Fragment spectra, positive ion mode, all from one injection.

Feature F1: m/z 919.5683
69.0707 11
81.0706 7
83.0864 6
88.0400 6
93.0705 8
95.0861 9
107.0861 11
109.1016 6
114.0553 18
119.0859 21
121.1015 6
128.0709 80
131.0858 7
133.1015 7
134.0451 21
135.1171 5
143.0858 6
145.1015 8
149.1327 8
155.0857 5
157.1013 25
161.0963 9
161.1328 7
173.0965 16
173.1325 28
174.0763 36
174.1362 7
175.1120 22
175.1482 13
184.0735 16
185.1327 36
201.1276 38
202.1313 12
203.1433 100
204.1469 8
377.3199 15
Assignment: By mass alone: 161.1328 C12H17+, 157.1013 C12H13+, 155.0857 C12H11+, 149.1327 C11H17+, 145.1015 C11H13+, 143.0858 C11H11+, 133.1015 C10H13+, 131.0858 C10H11+, 121.1015 C9H13+, 119.0859 C9H11+, 114.0553 C5H8NO2+, 109.1016 C8H13+, 107.0861 C8H11+, 95.0861 C7H11+, 93.0705 C7H9+, 88.0400 C3H6NO2+, 83.0864 C6H11+, 81.0706 C6H9+, 69.0707 C5H9+. RT 39.0 min.

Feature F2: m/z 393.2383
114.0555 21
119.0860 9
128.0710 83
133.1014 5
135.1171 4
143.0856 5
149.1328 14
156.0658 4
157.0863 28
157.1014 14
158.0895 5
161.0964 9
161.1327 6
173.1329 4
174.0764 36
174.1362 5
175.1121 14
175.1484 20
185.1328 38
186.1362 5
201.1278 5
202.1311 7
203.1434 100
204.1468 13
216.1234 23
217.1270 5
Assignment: By mass alone: 161.1327 C12H17+, 157.1014 C12H13+, 149.1328 C11H17+, 128.0710 C6H10NO2+, 119.0860 C9H11+, 114.0555 C5H8NO2+. RT 39.0 min.

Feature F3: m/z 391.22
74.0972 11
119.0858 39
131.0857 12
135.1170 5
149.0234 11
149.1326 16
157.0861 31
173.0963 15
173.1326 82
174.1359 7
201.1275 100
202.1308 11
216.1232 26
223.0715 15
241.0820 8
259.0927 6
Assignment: By mass alone: 149.1326 C11H17+, 131.0857 C10H11+, 119.0858 C9H11+, 74.0972 C4H12N+. RT 39.0 min.

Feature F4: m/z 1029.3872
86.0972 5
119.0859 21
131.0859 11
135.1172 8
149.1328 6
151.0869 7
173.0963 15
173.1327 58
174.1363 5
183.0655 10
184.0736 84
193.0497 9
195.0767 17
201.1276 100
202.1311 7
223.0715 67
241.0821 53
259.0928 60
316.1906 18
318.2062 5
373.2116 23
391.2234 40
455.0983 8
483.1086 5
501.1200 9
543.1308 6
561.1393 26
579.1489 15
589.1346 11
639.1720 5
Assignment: By mass alone: 149.1328 C11H17+, 131.0859 C10H11+, 119.0859 C9H11+, 86.0972 C5H12N+. RT 39.0 min.

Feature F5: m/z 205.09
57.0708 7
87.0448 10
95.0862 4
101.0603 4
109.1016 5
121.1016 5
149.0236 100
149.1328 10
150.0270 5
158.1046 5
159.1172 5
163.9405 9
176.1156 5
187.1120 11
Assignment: By mass alone: 87.0448 C4H7O2+, 57.0708 C4H9+. RT 39.0 min.

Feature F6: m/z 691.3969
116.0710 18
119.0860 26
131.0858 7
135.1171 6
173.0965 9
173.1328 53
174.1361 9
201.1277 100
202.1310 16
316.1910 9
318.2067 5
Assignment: By mass alone: 131.0858 C10H11+, 119.0860 C9H11+, 116.0710 C5H10NO2+. RT 39.1 min.

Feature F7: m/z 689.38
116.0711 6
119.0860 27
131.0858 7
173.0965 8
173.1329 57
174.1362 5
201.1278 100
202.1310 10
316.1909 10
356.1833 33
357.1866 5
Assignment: By mass alone: 131.0858 C10H11+, 119.0860 C9H11+, 116.0711 C5H10NO2+. RT 39.1 min.

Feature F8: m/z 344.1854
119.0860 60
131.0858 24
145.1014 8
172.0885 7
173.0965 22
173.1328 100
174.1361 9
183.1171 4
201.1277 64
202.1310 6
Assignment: By mass alone: 145.1014 C11H13+, 131.0858 C10H11+, 119.0860 C9H11+. RT 39.1 min.

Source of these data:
Organism: Aspergillus aculeatus
Acquired on: Q Exactive
Title: FAC-MS A terreus
Keywords: FAC-MS
Accession: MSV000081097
